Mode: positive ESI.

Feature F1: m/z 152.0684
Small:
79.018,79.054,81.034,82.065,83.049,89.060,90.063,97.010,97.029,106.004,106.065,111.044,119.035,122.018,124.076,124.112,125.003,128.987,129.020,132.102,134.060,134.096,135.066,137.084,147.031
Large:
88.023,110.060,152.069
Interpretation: Composition C6H11NNaO2+; not identified further. This ion alone may not settle the call. Retention time: 70 s.

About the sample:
Source given for the study: environmental samples
Mass spectrometer: Q Exactive
Material: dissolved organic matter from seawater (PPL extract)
Extract: solid phase extraction (PPL), methanol
Method: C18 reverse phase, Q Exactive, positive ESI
Dataset: Lab ETNP 2017 and 2018
Tags: DOM, marine metabolomes
Repository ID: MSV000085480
